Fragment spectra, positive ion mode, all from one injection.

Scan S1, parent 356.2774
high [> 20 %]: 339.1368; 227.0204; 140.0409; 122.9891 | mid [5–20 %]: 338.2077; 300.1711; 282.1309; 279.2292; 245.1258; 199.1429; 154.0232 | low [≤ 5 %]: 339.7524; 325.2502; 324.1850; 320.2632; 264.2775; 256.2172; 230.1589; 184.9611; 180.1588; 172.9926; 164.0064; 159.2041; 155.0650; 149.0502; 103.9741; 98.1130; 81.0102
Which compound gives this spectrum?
Tentative composition C20H38NO4+. A better scan would help confirm this. Much of the strong signal is not assigned to this ion. Observed at 6.3 min.

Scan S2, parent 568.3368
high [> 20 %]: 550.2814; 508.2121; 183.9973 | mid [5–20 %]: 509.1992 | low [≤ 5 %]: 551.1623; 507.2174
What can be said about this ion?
The ion is C30H51NO7P+. A better scan would help confirm this. Much of the strong signal is not assigned to this ion. Observed at 6.4 min.

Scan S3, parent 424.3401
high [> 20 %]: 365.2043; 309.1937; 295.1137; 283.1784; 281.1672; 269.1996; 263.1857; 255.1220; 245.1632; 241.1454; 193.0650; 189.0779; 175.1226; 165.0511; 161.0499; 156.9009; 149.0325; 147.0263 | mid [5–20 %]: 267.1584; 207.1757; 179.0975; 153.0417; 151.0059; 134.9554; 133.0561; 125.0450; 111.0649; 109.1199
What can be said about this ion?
Tentative composition C25H46NO4+. A better scan would help confirm this. Observed at 6.5 min.

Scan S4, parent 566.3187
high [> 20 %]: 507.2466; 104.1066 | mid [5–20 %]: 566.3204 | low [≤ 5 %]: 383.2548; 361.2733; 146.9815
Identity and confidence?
Probably LPC 20:4, C28H50NO7P, as [M+Na]+. Observed at 6.6 min.
Peaks:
  m/z 104.1066 C5H14NO+
  m/z 507.2466 C25H41NaO7P+ loss of C3H9N
  m/z 566.3204 precursor

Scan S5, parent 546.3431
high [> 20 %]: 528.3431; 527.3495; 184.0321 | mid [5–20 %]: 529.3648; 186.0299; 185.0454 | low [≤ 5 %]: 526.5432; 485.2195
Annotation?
Tentative composition C28H51NO7P+. The selected precursor is its M+2 isotope peak. Observed at 6.7 min.

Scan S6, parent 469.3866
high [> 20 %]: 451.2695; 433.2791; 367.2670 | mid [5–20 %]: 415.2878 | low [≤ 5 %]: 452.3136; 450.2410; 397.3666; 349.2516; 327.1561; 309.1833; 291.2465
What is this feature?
Tentative composition C28H53O5+. A better scan would help confirm this. Much of the strong signal is not assigned to this ion. Observed at 6.7 min.

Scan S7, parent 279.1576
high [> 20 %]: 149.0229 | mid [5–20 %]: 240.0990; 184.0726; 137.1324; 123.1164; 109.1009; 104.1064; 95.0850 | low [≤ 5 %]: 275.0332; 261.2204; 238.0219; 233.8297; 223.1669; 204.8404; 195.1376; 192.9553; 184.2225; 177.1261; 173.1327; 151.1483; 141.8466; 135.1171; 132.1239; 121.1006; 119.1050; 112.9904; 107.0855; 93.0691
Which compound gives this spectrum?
C16H23O4+; most likely C16H22O4 as [M+H]+. No structure assigned. Observed at 6.7 min.
Structure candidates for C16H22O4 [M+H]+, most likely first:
  Dibutyl phthalate, CCCCOC(=O)c1ccccc1C(=O)OCCCC, p=0.30
  Diisobutyl phthalate, CC(C)COC(=O)c1ccccc1C(=O)OCC(C)C, p=0.07
  MEHP, CCCCC(CC)COC(=O)c1ccccc1C(=O)O, p=0.05
  other, p=0.58
Peaks:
  m/z 95.0850 C7H11+
  m/z 109.1009 C8H13+
  m/z 123.1164 C9H15+
  m/z 137.1324 C10H17+
  m/z 149.0229 C8H5O3+

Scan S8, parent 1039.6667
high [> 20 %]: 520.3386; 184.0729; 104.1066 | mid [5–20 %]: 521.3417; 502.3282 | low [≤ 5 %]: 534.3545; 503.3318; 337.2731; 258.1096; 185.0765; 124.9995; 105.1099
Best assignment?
Tentative composition C52H101N2O14P2+. Observed at 6.8 min.
Peaks:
  m/z 104.1066 C5H14NO+
  m/z 184.0729 C5H15NO4P+

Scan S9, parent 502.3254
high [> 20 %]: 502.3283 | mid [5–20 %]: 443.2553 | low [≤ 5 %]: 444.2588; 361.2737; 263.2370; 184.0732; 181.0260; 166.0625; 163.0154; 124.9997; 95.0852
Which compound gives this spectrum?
Tentative composition C26H49NO6P+. Observed at 6.8 min.
Peaks:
  m/z 124.9997 C2H6O4P+
  m/z 163.0154 C5H8O4P+
  m/z 181.0260 C5H10O5P+
  m/z 184.0732 C5H15NO4P+
  m/z 361.2737 C23H37O3+
  m/z 443.2553 C23H40O6P+ loss of C3H9N
  m/z 502.3283 precursor

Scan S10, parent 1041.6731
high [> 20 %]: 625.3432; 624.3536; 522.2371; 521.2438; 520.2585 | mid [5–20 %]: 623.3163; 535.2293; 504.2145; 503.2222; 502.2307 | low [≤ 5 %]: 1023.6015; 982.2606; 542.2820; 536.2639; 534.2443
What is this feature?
Tentative composition C52H101N2O14P2+. The selected precursor is its M+2 isotope peak. Observed at 6.8 min.

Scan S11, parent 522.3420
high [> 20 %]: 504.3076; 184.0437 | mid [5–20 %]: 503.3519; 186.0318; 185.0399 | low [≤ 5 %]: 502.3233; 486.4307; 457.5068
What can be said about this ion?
A weak lead: LPC 18:2, C26H50NO7P, [M+H]+. The selected precursor is its M+2 isotope peak. Observed at 6.9 min.

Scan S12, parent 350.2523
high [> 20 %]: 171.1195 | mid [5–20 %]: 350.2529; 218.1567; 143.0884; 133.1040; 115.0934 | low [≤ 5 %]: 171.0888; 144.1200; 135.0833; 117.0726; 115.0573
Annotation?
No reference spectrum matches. Formula candidates: C18H40NOS2+ (score 0.11, explains 79%). Observed at 6.9 min.

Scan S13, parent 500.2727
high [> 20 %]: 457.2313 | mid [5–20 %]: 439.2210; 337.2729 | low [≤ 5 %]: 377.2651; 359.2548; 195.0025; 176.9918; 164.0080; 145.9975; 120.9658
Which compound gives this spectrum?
A weak lead: LPE 18:2, C23H44NO7P, [M+Na]+. Observed at 7.0 min.
Peaks:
  m/z 337.2729 C21H37O3+
  m/z 439.2210 C21H37NaO6P+ loss of C2H7NO
  m/z 457.2313 C21H39NaO7P+ loss of C2H5N

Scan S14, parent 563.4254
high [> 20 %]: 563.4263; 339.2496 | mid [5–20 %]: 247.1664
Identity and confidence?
Tentative composition C32H60NaO6+. Observed at 7.0 min.
Peaks:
  m/z 247.1664 C14H24NaO2+
  m/z 339.2496 C18H36NaO4+
  m/z 563.4263 precursor

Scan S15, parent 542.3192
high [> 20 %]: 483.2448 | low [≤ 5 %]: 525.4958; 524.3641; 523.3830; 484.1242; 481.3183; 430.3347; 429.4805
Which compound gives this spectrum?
A weak lead: LPC 18:2, C26H50NO7P, [M+Na]+. Another ion of the same compound would help confirm this. Observed at 7.1 min.
Peaks:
  m/z 483.2448 C23H41NaO7P+ loss of C3H9N

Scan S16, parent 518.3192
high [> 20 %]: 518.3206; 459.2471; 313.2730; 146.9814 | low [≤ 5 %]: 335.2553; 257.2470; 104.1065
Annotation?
A weak lead: LPC 16:0, C24H50NO7P, [M+Na]+. Observed at 7.1 min.
Peaks:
  m/z 146.9814 C2H5NaO4P+
  m/z 313.2730 C19H37O3+
  m/z 459.2471 C21H41NaO7P+ loss of C3H9N
  m/z 518.3206 precursor

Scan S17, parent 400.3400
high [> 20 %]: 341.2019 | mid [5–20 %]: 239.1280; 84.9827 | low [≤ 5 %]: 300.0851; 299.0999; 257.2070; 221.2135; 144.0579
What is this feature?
Tentative composition C23H46NO4+. Much of the strong signal is not assigned to this ion. Observed at 7.1 min.

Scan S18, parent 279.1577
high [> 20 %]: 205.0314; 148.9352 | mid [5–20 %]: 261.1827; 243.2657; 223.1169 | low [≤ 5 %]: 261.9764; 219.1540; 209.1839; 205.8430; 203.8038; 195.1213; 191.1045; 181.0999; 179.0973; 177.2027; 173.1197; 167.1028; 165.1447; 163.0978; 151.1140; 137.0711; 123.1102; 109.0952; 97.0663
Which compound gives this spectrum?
The ion is C16H23O4+. A better scan would help confirm this. Much of the strong signal is not assigned to this ion. Observed at 7.2 min.

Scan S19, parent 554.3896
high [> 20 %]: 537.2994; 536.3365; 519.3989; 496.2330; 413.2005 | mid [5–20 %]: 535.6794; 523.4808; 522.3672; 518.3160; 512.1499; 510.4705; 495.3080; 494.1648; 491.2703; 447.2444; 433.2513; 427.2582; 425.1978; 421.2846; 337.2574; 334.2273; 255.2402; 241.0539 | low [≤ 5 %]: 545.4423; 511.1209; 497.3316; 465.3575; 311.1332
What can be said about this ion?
Tentative composition C26H57N3O7P+. A better scan would help confirm this. Much of the strong signal is not assigned to this ion. Observed at 7.3 min.

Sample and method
Sample origin: Homo sapiens
Acquired on: LTQ Velos ETD
Study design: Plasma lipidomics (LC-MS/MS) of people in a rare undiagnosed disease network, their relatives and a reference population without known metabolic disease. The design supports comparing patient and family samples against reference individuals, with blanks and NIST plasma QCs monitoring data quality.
Sample metadata: method: LC-MS/MS lipidomics positive mode; clinical group: undiagnosed disease network participant (proband or relative); material: blood plasma
Project: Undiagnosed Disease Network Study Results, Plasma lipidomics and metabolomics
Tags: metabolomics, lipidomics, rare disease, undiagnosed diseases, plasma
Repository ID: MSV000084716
